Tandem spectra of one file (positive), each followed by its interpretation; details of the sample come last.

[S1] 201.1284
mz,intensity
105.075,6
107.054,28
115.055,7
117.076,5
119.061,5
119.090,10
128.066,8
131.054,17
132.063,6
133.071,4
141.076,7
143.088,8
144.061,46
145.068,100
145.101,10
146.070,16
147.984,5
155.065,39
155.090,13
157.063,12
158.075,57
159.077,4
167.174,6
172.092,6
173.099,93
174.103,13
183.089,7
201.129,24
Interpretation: Best ion formula, uncertain: C14H17O+. This scan alone may not settle the call. Some main peaks are unassigned, so the spectrum may be mixed. Eluted at 303 s.

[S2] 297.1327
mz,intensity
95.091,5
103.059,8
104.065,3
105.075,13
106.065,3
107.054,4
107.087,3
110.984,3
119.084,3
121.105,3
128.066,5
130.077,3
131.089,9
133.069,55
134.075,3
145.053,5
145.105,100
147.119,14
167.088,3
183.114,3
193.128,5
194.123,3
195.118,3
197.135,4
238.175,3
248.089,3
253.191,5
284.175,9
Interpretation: Ion formula C15H21O6+; adduct and structure open. This scan alone may not settle the call. Some main peaks are unassigned, so the spectrum may be mixed. Eluted at 308 s.

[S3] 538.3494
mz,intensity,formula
104.113,17,
125.003,5,
184.075,100,C5H15NO4P+
185.076,5,
258.109,3,
337.275,3,
502.327,2,
520.341,11,C26H51NO7P+ (loss of H2O)
521.340,2,
Interpretation: C26H53NO8P+; most likely C26H52NO8P as [M+H]+. No structure assigned. Class: Glycerophospholipids. Estimated probability 0.93. Eluted at 308 s.

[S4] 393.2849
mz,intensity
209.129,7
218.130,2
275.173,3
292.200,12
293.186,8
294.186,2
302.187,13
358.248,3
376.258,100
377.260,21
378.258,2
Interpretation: Ion formula C21H37N4O3+; adduct and structure open. Another ion of the same compound would help confirm this. Eluted at 313 s.

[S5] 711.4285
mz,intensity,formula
184.072,2,
195.100,4,
205.121,10,C11H18NaO2+
207.100,97,C10H16NaO3+
208.107,10,
209.106,3,
220.102,2,
221.115,21,C11H18NaO3+
222.121,5,
279.120,8,
280.121,3,
317.208,3,
333.203,28,C18H30NaO4+
334.203,5,
335.209,2,
367.207,100,
368.209,18,
Interpretation: Best ion formula, uncertain: C36H64NaO12+. Estimated probability 0.63. Eluted at 317 s.

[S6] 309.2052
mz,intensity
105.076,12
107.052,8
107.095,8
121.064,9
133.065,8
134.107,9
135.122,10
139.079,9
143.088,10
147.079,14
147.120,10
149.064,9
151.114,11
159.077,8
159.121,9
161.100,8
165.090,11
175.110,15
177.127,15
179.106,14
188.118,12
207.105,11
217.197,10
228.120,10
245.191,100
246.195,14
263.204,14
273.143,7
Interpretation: Ion formula C18H29O4+; adduct and structure open. Eluted at 328 s.

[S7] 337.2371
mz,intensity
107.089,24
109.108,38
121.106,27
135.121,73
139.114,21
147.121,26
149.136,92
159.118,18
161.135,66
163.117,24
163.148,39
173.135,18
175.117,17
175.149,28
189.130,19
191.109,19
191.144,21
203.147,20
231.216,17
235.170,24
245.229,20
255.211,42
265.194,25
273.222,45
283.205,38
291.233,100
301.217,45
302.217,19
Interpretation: Ion formula C20H33O4+; adduct and structure open. This scan alone may not settle the call. Some main peaks are unassigned, so the spectrum may be mixed. Eluted at 331 s.

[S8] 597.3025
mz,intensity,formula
95.093,16,
98.985,4,H4O4P+
107.083,4,
109.106,10,
111.085,4,
121.104,5,
122.107,5,
125.101,5,
137.098,7,C9H13O+
147.121,7,
149.135,9,
163.151,5,
184.079,5,
185.093,5,
201.163,5,
202.114,4,
220.890,4,
241.126,4,
245.241,5,
263.235,10,
307.122,5,
337.273,100,C21H37O3+
338.277,25,
339.268,6,
372.037,5,
385.943,6,
475.988,4,
520.230,5,
Interpretation: Probably LPI 18:2, C27H49O12P, as [M+H]+. Estimated probability 0.75. Eluted at 331 s.

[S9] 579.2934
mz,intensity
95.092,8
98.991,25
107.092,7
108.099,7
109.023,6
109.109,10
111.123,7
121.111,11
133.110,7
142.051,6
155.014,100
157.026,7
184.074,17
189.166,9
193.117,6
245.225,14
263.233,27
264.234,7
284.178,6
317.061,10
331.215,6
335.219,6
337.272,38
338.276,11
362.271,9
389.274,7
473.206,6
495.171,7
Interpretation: Best ion formula, uncertain: C27H48O11P+. Another ion of the same compound would help confirm this. Eluted at 335 s.

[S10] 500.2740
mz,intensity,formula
95.092,9,
107.089,3,
109.106,10,
119.088,3,
120.971,31,
121.106,4,
129.058,3,
131.087,3,
133.104,2,
147.121,7,
161.138,3,
164.012,31,
175.155,3,
195.007,8,
245.223,2,
263.235,6,C16H32NaO+
337.209,4,
337.273,100,
338.275,18,
339.283,4,
359.253,11,
361.270,9,
439.220,5,
457.231,22,
458.236,10,
473.198,11,
474.197,4,
500.267,4,
Interpretation: Probably LPE 18:2, C23H44NO7P, as [M+Na]+. Estimated probability 0.89. Eluted at 342 s.

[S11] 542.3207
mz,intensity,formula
95.090,3,
104.113,3,
109.105,5,
146.985,100,C4H4O4P+
147.120,2,
147.989,4,
161.136,2,
164.993,6,C2H7NaO5P+
184.076,11,C12H10NO+
240.102,4,
337.209,2,
337.272,76,C19H38NaO3+
338.277,15,
339.277,2,
359.254,6,
483.247,41,C23H41NaO7P+ (loss of C3H9N)
484.250,11,
542.320,10,C26H50NNaO7P+ precursor
Interpretation: C26H50NNaO7P+; most likely C26H50NO7P as [M+Na]+. No structure assigned. Estimated probability 0.99. Eluted at 345 s.

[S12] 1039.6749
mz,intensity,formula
184.075,100,C5H15NO4P+
185.075,2,
520.337,29,
521.344,10,
542.318,5,
Interpretation: Best ion formula, uncertain: C52H101N2O14P2+. Class: Glycerophospholipids. Estimated probability 0.84. Eluted at 345 s.

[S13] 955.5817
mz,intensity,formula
142.028,3,
155.016,3,
197.128,2,
216.065,7,C5H15NO6P+
245.232,3,
263.248,4,C17H31N2+
306.281,4,
307.283,2,
333.208,2,
337.272,100,C16H37N2O5+
338.279,25,
339.279,4,
417.244,3,
460.282,24,
461.286,5,
478.201,3,
478.292,72,
479.299,11,
522.249,2,
Interpretation: Best ion formula, uncertain: C46H89N2O14P2+. Class: Glycerophospholipids. Estimated probability 0.82. Eluted at 348 s.

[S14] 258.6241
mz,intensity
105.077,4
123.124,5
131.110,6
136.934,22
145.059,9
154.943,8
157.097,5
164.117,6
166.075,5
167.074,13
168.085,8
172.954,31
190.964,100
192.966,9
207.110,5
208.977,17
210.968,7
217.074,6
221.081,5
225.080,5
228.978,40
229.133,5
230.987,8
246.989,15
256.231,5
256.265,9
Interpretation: Likely inorganic or metal-containing ion. Estimated probability 0.80. Eluted at 348 s.

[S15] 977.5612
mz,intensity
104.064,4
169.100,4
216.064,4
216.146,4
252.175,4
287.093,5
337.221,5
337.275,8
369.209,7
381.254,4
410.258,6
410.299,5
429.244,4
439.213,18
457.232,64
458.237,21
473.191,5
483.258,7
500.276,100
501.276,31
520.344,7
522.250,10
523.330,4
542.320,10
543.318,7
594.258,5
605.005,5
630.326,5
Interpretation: Tentatively the lipid LPE 18:2 (C23H44NO7P, [2M+Na]+). Another ion of the same compound would help confirm this. Estimated probability 0.58. Eluted at 348 s.

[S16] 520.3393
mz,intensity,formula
104.111,14,
135.120,2,
146.986,7,
184.075,100,C5H15NO4P+
185.078,4,
265.252,2,
313.273,6,C19H37O3+
314.279,2,
339.288,26,
520.339,4,C26H51NO7P+ precursor
Interpretation: Tentatively the lipid LPC 18:2 (C26H50NO7P, [M+H]+). This scan alone may not settle the call. Estimated probability 0.50. Eluted at 355 s.

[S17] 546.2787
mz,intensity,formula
95.092,10,
98.987,6,
107.090,4,
110.026,10,
120.972,12,
131.096,8,
133.109,5,
135.119,9,C10H15+
151.153,4,
167.055,5,
173.029,12,
184.075,20,
191.178,5,
195.003,4,
208.000,100,
209.000,6,
215.050,4,
272.949,5,
337.265,4,
339.292,61,C21H39O3+
340.291,6,
341.292,5,
361.281,9,
363.281,15,
409.277,4,
459.245,5,
494.008,5,
494.042,5,
Interpretation: Probably LPS 18:1, C24H46NO9P, as [M+Na]+. Estimated probability 0.75. Eluted at 355 s.

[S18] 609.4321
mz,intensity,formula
114.095,3,
122.063,3,
142.097,3,
183.152,41,
184.076,6,C12H10NO+
186.085,4,
195.113,3,
197.123,9,
198.127,4,
201.161,29,C10H21N2O2+
203.065,3,
211.146,100,C11H19N2O2+
212.149,17,
215.182,5,C16H23+
220.039,3,
251.040,3,
269.187,3,
273.169,3,
293.103,3,
310.215,10,C16H28N3O3+
323.252,10,C22H31N2+
324.229,90,C17H30N3O3+
325.229,13,C21H29N2O+
339.288,19,C17H35N6O+
381.287,7,
409.279,26,C16H37N6O6+
410.287,4,
411.274,3,
Interpretation: C31H57N6O6+; most likely C31H56N6O6 as [M+H]+. No structure assigned. Estimated probability 0.80. Eluted at 356 s.
Possible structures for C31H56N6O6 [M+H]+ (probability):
- CCC(C)C(NC(=O)C1CCCN1)C(=O)NC(CC(C)C)C(=O)NC(C)(C)C(=O)N1CCCC1C(=O)NC(CO)C(C)C 0.12
- something else 0.88

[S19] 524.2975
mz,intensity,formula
95.091,3,
98.990,7,
109.108,3,
121.104,2,
135.120,4,
149.133,4,
155.013,16,
163.152,2,
173.023,14,
184.074,3,
247.247,3,
248.244,2,
265.251,6,
339.289,100,C21H39O3+
340.293,25,
341.291,3,
352.285,15,C21H38NO3+
353.293,2,
Interpretation: Tentatively the lipid LPS 18:1 (C24H46NO9P, [M+H]+). Estimated probability 0.66. Eluted at 360 s.

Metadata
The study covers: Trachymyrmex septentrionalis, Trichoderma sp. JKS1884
Instrument: maXis
Material: ants
Treatment: Trichoderma sp. JKS1884
Time: day 0
Extract: dichloromethane:methanol 2:1
Data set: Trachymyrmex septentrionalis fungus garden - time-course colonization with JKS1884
